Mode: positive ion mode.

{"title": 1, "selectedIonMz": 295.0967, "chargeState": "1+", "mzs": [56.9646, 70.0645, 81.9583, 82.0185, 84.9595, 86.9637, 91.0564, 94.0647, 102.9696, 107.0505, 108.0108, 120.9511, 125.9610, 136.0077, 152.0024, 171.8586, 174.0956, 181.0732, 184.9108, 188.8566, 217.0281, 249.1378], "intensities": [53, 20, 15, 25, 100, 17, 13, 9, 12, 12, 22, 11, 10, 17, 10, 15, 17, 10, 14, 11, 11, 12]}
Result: By mass alone: 94.0647 C6H8N+, 70.0645 C4H8N+. Often a marker: 70.0645 (proline immonium); isomers are possible. No formula scored well. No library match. Eluted at 199 s.

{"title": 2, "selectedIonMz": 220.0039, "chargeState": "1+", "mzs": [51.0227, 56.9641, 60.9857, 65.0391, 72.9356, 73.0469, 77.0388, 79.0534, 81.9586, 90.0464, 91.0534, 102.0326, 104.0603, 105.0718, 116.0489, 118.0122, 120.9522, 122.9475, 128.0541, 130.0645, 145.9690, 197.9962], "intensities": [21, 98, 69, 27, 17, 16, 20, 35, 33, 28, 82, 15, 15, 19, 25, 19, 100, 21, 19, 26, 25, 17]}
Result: The ion is C8H7NNaO3S+. This ion alone may not settle the call. Much of the strong signal is not assigned to this ion. Eluted at 270 s.

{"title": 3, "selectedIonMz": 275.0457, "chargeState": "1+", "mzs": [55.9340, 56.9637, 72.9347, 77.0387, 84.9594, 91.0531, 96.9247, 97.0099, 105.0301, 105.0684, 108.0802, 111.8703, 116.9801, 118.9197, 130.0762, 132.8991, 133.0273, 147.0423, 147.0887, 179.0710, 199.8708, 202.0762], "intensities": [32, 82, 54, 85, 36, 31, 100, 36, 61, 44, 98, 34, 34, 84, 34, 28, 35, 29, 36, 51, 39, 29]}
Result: By mass alone: 77.0387 C6H5+. No formula scored well. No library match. Eluted at 335 s.

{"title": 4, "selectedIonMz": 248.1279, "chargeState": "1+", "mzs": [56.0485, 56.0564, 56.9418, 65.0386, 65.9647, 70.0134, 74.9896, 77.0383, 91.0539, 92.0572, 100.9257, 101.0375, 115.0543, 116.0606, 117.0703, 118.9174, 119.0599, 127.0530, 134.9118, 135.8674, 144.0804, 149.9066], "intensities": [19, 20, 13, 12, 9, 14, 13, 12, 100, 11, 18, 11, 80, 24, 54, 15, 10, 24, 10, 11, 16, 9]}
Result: C14H18NO3+; most likely C14H17NO3 as [M+H]+. No structure assigned. A better scan would help confirm this. Estimated probability 0.77. Eluted at 337 s.
Annotated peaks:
  144.0804 C10H10N+
  117.0703 C9H9+
  115.0543 C9H7+
  101.0375 C8H5+
  91.0539 C7H7+
  77.0383 C6H5+
  65.0386 C5H5+
  56.0485 C3H6N+

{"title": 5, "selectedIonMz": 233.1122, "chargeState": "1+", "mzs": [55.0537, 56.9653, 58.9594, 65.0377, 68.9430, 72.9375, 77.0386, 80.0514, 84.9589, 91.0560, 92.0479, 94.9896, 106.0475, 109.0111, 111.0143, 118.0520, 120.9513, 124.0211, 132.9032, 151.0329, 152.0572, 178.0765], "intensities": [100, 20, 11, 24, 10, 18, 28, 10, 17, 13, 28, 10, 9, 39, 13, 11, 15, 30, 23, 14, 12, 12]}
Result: By mass alone: 77.0386 C6H5+, 65.0377 C5H5+, 55.0537 C4H7+. No formula scored well. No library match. Eluted at 378 s.

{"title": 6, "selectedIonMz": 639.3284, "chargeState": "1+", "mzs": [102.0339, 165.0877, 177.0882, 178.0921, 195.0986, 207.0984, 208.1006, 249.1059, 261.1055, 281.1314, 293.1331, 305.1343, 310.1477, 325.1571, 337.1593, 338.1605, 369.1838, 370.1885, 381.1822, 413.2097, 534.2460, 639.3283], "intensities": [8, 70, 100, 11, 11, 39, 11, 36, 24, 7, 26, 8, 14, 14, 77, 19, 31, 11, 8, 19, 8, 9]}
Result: By mass alone: 102.0339 C7H4N+. No formula scored well. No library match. Eluted at 423 s.

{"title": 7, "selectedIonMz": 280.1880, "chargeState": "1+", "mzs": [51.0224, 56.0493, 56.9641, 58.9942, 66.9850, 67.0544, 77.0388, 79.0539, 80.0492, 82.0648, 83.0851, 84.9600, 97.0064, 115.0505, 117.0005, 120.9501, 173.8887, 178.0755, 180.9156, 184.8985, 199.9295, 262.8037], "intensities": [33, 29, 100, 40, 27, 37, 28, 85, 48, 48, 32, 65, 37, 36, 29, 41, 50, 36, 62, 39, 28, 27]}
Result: Ion formula probably C14H27NNaO3+. This ion alone may not settle the call. Much of the strong signal is not assigned to this ion. Eluted at 436 s.

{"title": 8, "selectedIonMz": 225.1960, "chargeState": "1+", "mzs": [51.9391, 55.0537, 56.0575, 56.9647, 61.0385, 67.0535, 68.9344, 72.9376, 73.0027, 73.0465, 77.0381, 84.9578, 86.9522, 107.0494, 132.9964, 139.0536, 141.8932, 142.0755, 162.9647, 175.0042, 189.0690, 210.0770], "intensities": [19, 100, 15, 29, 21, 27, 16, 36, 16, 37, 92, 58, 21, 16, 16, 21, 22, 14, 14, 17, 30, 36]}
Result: C13H25N2O+; most likely C13H24N2O as [M+H]+. No structure assigned. Much of the strong signal is not assigned to this ion. Eluted at 467 s.

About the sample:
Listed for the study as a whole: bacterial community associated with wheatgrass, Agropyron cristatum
Instrument: Agilent iFunnel 6550 Q-ToF LC/MS System
Study design: Time-course study of the metabolic stability of control and wheatgrass-associated mixed microbial cultures.
Material: mixed microbial culture
Data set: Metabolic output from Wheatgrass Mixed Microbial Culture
